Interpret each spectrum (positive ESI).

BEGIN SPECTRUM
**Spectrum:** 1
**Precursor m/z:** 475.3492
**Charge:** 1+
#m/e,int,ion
74.0970,227,C4H12N+
100.1126,101,C6H14N+
111.0446,75,C6H7O2+
112.1121,96,C7H14N+
128.0709,105,C6H10NO2+
140.0707,57,C7H10NO2+
182.1541,191,C11H20NO+
210.1488,999,C12H20NO2+
227.1756,58,C12H23N2O2+
228.1594,243,C12H22NO3+
256.2012,205,
337.2108,352,
355.2224,629,
447.3839,52,
END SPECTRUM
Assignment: Ion formula probably C23H47N4O6+. This ion alone may not settle the call. Eluted at 3.3 min.

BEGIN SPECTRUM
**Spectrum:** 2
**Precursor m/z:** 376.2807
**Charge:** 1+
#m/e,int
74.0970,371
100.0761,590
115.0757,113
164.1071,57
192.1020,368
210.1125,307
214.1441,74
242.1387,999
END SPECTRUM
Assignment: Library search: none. No confident formula. Low-mass fragments fit 164.1071 C10H14NO+, 115.0757 C6H11O2+, 100.0761 C5H10NO+, 74.0970 C4H12N+. Eluted at 3.3 min.

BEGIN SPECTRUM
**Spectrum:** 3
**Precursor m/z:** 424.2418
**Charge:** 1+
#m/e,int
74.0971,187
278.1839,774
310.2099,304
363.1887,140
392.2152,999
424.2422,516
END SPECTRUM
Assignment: Ion formula probably C19H35N3NaO6+. This ion alone may not settle the call. Eluted at 3.4 min.

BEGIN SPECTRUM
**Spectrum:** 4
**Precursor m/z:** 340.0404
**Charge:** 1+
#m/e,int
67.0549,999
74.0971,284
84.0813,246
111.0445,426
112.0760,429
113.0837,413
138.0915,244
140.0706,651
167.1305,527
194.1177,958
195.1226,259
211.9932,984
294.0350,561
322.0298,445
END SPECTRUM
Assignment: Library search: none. No confident formula. Losses from the precursor: H2O to 322.0298, CH2O2 to 294.0350. Low-mass fragments fit 138.0915 C8H12NO+, 112.0760 C6H10NO+, 111.0445 C6H7O2+, 84.0813 C5H10N+, 74.0971 C4H12N+, 67.0549 C5H7+. Possible markers: 84.0813 (lysine or pipecolate immonium). Eluted at 3.4 min.

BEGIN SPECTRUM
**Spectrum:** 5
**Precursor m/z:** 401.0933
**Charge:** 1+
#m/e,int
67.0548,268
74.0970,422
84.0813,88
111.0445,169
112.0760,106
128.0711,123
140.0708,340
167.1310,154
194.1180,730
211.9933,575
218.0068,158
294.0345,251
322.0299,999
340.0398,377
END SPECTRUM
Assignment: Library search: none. No confident formula. Low-mass fragments fit 140.0708 C7H10NO2+, 128.0711 C6H10NO2+, 112.0760 C6H10NO+, 111.0445 C6H7O2+, 84.0813 C5H10N+, 74.0970 C4H12N+, 67.0548 C5H7+. Eluted at 3.4 min.

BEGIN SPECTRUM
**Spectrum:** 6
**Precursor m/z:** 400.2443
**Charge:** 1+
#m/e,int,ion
74.0970,999,C4H12N+
99.0447,106,C5H7O2+
100.1126,313,C6H14N+
110.0605,115,C6H8NO+
128.0706,99,C6H10NO2+
156.0656,100,C7H10NO3+
180.1393,173,C11H18NO+
198.1488,432,C11H20NO2+
210.1488,140,C12H20NO2+
227.1756,108,C12H23N2O2+
245.1858,89,
255.1700,184,
307.2024,127,C17H27N2O3+ (C2H7NO3 lost)
382.2350,89,C19H32N3O5+ (H2O lost)
END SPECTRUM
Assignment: Ion formula probably C19H34N3O6+. Eluted at 3.4 min.

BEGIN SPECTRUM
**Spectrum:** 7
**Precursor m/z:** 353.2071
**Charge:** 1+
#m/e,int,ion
55.0550,175,C4H7+
74.0971,190,C4H12N+
83.0860,265,C6H11+
100.1124,304,C6H14N+
101.0602,200,C5H9O2+
126.0915,592,C7H12NO+
144.0658,167,C6H10NO3+
156.0655,252,C7H10NO3+
201.0912,152,
226.1438,999,C12H20NO3+
243.1017,130,C15H15O3+
261.1124,165,C15H17O4+ (C3H12N2O lost)
289.1084,168,
335.1143,135,
END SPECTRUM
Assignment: Ion formula probably C18H29N2O5+. This ion alone may not settle the call. Eluted at 3.5 min.

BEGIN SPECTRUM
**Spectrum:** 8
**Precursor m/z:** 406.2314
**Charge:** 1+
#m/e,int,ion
74.0970,114,C4H12N+
249.1575,999,C12H22N2NaO2+
362.2330,48,
406.2309,668,C19H33N3NaO5+ (precursor)
END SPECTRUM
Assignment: Ion formula probably C19H33N3NaO5+. Eluted at 3.5 min.

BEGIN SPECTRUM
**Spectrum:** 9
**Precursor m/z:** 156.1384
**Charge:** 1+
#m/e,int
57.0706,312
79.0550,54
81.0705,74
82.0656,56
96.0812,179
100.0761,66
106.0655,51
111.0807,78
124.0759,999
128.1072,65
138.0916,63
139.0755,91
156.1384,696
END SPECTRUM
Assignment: C9H18NO+; most likely C9H17NO as [M+H]+. No structure assigned. Eluted at 3.6 min.

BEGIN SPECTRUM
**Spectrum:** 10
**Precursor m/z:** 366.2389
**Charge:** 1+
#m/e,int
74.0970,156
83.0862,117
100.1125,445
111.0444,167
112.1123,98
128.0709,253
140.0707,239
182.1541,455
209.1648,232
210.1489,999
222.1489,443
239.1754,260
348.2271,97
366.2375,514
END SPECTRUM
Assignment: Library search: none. No confident formula. Low-mass fragments fit 140.0707 C7H10NO2+, 128.0709 C6H10NO2+, 112.1123 C7H14N+, 111.0444 C6H7O2+, 100.1125 C6H14N+, 83.0862 C6H11+, 74.0970 C4H12N+. Eluted at 3.6 min.

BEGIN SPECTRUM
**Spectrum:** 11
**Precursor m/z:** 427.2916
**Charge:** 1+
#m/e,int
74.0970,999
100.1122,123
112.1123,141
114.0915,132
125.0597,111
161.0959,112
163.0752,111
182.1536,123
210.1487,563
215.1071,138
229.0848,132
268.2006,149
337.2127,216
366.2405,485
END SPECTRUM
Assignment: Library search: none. Formula candidates: C21H39N4O5+ (72% of fragment height). Low-mass fragments fit 125.0597 C7H9O2+, 114.0915 C6H12NO+, 112.1123 C7H14N+, 100.1122 C6H14N+, 74.0970 C4H12N+. Eluted at 3.6 min.

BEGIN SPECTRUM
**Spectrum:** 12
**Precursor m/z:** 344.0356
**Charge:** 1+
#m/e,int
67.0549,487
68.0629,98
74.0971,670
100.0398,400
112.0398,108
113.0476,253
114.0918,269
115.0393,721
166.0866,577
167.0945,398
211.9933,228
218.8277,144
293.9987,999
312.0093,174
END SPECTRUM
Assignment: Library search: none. No confident formula. Losses from the precursor: CH4O to 312.0093, C5H8O4 to 211.9933. Low-mass fragments fit 115.0393 C5H7O3+, 114.0918 C6H12NO+, 112.0398 C5H6NO2+, 100.0398 C4H6NO2+, 74.0971 C4H12N+, 67.0549 C5H7+. Eluted at 3.7 min.

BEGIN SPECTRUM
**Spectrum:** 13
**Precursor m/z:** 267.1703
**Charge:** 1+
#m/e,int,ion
67.0549,182,C5H7+
93.0703,100,C7H9+
110.0967,134,C7H12N+
111.0443,46,C6H7O2+
111.0807,278,C7H11O+
128.1071,290,C7H14NO+
176.1433,43,C12H18N+ (C2H5NO3 lost)
210.1488,999,C12H20NO2+ (C2H3NO lost)
238.1437,707,C13H20NO3+ (CH3N lost)
END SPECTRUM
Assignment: Ion formula probably C14H23N2O3+. This ion alone may not settle the call. Eluted at 3.8 min.

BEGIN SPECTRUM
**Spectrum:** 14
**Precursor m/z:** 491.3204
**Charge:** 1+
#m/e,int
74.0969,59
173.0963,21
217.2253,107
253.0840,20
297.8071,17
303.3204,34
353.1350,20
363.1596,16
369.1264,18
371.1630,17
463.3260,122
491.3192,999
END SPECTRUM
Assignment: Composition C24H44N4NaO5+; not identified further. This ion alone may not settle the call. Eluted at 3.8 min.

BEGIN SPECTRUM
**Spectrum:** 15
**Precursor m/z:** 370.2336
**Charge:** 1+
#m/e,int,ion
74.0971,216,C4H12N+
83.0862,105,C6H11+
100.0398,264,C4H6NO2+
100.1126,122,C6H14N+
112.1124,274,C7H14N+
115.0393,198,C5H7O3+
128.0707,61,C6H10NO2+
182.1177,999,C10H16NO2+
210.1490,269,C12H20NO2+
214.1439,424,C11H20NO3+
228.1596,84,C12H22NO3+
256.2021,60,C13H26N3O2+
309.1812,308,C16H25N2O4+ (C2H7NO lost)
341.2074,295,C17H29N2O5+ (CH3N lost)
END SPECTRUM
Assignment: Ion formula probably C18H32N3O5+. Eluted at 3.8 min.

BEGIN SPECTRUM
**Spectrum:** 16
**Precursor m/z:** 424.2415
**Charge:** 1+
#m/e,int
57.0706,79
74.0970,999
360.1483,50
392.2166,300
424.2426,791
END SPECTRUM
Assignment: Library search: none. Formula candidates: C19H35N3NaO6+ (69% of fragment height). Losses from the precursor: CH4O to 392.2166. Low-mass fragments fit 74.0970 C4H12N+. Eluted at 3.8 min.

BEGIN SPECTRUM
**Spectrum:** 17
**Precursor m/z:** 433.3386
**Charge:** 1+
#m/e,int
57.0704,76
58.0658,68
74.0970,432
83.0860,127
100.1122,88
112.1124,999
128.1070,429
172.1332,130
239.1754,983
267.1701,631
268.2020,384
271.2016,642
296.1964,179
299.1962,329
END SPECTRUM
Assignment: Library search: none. No confident formula. Low-mass fragments fit 128.1070 C7H14NO+, 112.1124 C7H14N+, 100.1122 C6H14N+, 83.0860 C6H11+, 74.0970 C4H12N+, 58.0658 C3H8N+, 57.0704 C4H9+. Eluted at 3.8 min.

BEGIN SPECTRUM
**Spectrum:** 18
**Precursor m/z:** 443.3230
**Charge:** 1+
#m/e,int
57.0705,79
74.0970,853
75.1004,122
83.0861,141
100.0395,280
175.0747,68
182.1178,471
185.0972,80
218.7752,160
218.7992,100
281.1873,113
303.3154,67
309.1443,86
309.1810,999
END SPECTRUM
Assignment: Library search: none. No confident formula. Low-mass fragments fit 100.0395 C4H6NO2+, 83.0861 C6H11+, 74.0970 C4H12N+, 57.0705 C4H9+. Eluted at 3.9 min.

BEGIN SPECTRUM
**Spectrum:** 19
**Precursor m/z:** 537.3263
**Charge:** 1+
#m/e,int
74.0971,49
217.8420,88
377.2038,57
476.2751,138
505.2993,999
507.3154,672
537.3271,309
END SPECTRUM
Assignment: Ion formula probably C25H46N4NaO7+. This ion alone may not settle the call. Eluted at 3.9 min.

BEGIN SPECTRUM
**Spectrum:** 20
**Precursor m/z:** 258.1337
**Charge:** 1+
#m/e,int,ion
81.0705,377,C6H9+
87.0446,72,C4H7O2+
100.0397,148,C4H6NO2+
108.0812,68,C7H10N+
109.0651,184,C7H9O+
115.0393,411,C5H7O3+
126.0915,999,C7H12NO+
144.1021,52,C7H14NO2+
180.1017,54,C10H14NO2+ (C2H6O3 lost)
208.0968,69,C11H14NO3+ (CH6O2 lost)
226.1074,260,C11H16NO4+ (CH4O lost)
END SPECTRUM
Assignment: C12H20NO5+; most likely C12H19NO5 as [M+H]+. No structure assigned. Eluted at 3.9 min.

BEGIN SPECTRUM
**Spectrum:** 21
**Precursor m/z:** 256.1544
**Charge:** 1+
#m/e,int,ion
67.0549,180,C5H7+
93.0704,119,C7H9+
110.0968,141,C7H12N+
111.0444,60,C6H7O2+
111.0808,291,C7H11O+
128.1072,359,C7H14NO+
210.1489,999,C12H20NO2+ (CH2O2 lost)
238.1438,643,C13H20NO3+ (H2O lost)
END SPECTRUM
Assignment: C13H22NO4+; most likely C13H21NO4 as [M+H]+. No structure assigned. Eluted at 3.9 min.

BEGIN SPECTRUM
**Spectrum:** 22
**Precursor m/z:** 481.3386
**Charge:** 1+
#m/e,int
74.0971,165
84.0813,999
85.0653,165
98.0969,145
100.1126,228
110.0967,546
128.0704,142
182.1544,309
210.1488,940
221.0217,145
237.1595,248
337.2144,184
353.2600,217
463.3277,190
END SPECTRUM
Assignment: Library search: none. Formula candidates: C25H45N4O5+ (71% of fragment height). The first would be C25H44N4O5 as [M+H]+. Under C25H45N4O5+: main product ions: 353.2600 C23H33N2O+, 210.1488 C12H20NO2+, 182.1544 C11H20NO+, 128.0704 C6H10NO2+, 110.0967 C7H12N+, 100.1126 C6H14N+, 98.0969 C6H12N+, 85.0653 C5H9O+, 84.0813 C5H10N+, 74.0971 C4H12N+. Eluted at 4.0 min.

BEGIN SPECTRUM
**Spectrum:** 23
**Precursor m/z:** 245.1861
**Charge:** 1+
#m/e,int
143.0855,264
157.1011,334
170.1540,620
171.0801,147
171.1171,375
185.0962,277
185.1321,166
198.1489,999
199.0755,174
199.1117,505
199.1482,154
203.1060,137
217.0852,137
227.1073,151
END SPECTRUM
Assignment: Ion formula probably C12H25N2O3+. Much of the strong signal is not assigned to this ion. Eluted at 4.0 min.

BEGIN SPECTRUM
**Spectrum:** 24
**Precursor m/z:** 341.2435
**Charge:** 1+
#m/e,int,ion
67.0549,183,C5H7+
69.0705,181,C5H9+
86.0970,671,C5H12N+
110.0969,195,C7H12N+
111.0444,179,C6H7O2+
111.0808,329,C7H11O+
128.1072,338,C7H14NO+
168.1384,228,C10H18NO+
186.1491,186,C10H20NO2+
196.1334,488,C11H18NO2+
210.1490,787,C12H20NO2+
214.1439,790,C11H20NO3+
238.1439,999,C13H20NO3+
341.2442,166,C18H33N2O4+ (precursor)
END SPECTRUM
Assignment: Ion formula probably C18H33N2O4+. Eluted at 4.1 min.

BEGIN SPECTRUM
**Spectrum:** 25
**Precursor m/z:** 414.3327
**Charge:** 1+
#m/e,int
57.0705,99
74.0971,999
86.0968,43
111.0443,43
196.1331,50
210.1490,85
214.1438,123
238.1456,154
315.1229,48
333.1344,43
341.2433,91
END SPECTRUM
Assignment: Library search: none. Formula candidates: C22H44N3O4+ (55% of fragment height). Low-mass fragments fit 74.0971 C4H12N+, 57.0705 C4H9+. Eluted at 4.1 min.

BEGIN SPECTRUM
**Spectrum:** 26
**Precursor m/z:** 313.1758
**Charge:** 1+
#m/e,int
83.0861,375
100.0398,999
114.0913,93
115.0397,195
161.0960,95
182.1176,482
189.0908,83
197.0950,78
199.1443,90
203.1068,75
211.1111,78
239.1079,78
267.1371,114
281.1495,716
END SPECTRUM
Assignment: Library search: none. No confident formula. Losses from the precursor: CH4O to 281.1495. Low-mass fragments fit 115.0397 C5H7O3+, 114.0913 C6H12NO+, 100.0398 C4H6NO2+, 83.0861 C6H11+. Eluted at 4.2 min.

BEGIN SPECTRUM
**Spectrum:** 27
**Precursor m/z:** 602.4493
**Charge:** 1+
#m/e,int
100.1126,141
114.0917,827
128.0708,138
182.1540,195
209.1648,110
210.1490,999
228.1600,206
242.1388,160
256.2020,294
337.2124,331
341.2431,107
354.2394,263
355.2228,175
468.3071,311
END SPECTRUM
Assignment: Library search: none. No confident formula. Low-mass fragments fit 128.0708 C6H10NO2+, 114.0917 C6H12NO+, 100.1126 C6H14N+. Eluted at 4.2 min.

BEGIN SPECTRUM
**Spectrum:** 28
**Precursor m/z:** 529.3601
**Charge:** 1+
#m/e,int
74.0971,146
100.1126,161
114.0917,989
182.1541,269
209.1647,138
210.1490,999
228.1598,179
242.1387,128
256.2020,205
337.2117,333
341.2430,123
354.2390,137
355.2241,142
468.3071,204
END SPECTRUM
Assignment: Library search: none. No confident formula. Low-mass fragments fit 114.0917 C6H12NO+, 100.1126 C6H14N+, 74.0971 C4H12N+. Eluted at 4.2 min.

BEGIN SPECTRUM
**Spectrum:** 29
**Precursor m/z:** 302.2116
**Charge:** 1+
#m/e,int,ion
67.0550,33,C5H7+
74.0971,32,C4H12N+
85.0656,114,C5H9O+
96.0814,72,C6H10N+
111.0446,73,C6H7O2+
114.0918,68,C6H12NO+
115.0948,34,
124.0759,84,C7H10NO+
127.0758,117,C7H11O2+
142.0866,54,C7H12NO2+
156.1021,194,C8H14NO2+
174.1133,32,
218.0536,57,
302.2119,999,C19H28NO2+ (precursor)
END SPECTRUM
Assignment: Ion formula probably C19H28NO2+. Eluted at 4.3 min.

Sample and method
Source given for the study: environmental samples
Instrument: Q Exactive HF
Preparation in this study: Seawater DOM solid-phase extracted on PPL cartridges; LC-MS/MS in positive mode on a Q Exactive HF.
Material: seawater dissolved organic matter
Setting: incubation experiment E2
Extract: PPL solid-phase extraction
Method: LC-MS/MS positive mode, Q Exactive HF
Dataset: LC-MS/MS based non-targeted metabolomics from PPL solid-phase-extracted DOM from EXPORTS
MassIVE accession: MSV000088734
